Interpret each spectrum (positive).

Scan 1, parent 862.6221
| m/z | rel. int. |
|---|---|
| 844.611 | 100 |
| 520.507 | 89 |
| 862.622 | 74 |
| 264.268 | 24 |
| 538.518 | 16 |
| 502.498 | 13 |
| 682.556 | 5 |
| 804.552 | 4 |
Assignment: Tentatively the lipid Hex2Cer 34:1;O2 (C46H87NO13, [M+H]+). RT = 5.8 min.
Peak assignments: 862.622: precursor; 844.611: C46H86NO12+ (H2O lost); 538.518: C34H68NO3+; 520.507: C34H66NO2+; 502.498: C34H64NO+; 264.268: C18H34N+

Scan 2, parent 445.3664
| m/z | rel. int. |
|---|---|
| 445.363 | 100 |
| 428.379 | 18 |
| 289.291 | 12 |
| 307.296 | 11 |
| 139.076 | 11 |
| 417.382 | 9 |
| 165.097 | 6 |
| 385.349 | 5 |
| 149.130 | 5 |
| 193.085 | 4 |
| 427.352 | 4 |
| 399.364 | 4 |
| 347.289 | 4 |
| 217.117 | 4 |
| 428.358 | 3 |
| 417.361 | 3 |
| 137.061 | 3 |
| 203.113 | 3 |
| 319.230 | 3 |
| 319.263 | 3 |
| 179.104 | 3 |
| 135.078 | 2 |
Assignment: Mass differences fit CH2O2 to 399.364. RT = 5.9 min

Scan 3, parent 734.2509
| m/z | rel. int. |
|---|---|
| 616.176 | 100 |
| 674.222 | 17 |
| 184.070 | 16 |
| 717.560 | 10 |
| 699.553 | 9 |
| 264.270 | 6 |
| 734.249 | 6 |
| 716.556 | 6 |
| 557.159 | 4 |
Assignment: Ranked ion formulas (unconfirmed): C35H41N3NaO13+, score 0.09. RT = 5.9 min

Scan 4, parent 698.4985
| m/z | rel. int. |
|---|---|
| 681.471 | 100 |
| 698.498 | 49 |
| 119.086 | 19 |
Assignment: Best ion formula, uncertain: C42H68NO7+. RT = 6.1 min.
Possible structures for C42H64O7 [M+NH4]+ (probability): 14% CCCCCCCCCCCCCCCCCC(=O)OCC(O)C1OC(c2ccc(C)c(C)c2)OC2COC(c3ccc(C)c(C)c3)OC21; 86% not listed
Peak assignments: 698.498: precursor; 681.471: C42H65O7+ (NH3 lost); 119.086: C9H11+

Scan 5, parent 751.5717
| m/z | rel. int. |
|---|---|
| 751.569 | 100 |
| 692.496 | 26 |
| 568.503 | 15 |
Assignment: [M+Na]+ of SM 36:2;O2, C41H81N2O6P. RT = 6.2 min.
Peak assignments: 751.569: precursor; 692.496: C38H72NNaO6P+ (C3H9N lost)

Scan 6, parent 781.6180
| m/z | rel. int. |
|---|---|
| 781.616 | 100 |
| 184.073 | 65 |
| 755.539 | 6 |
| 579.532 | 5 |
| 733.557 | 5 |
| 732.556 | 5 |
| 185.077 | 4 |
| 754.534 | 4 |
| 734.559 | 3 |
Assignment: Tentatively the lipid SM 40:4;O2 (C45H85N2O6P, [M+H]+). RT = 6.3 min.
Peak assignments: 781.616: precursor; 184.073: C5H15NO4P+

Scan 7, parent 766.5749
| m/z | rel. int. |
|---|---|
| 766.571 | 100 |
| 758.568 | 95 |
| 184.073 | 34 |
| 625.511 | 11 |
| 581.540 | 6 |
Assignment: Composition C44H81NO7P+; not identified further. RT = 6.4 min

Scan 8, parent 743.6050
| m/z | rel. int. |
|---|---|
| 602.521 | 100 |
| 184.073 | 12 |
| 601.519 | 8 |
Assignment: Composition C42H84N2O6P+; not identified further. A better scan would help confirm this. RT = 6.5 min

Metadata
Sample origin: Homo sapiens
Sample metadata: material: postmortem serum; method: positive mode; clinical group: Sudden Infant Death Syndrome
Project: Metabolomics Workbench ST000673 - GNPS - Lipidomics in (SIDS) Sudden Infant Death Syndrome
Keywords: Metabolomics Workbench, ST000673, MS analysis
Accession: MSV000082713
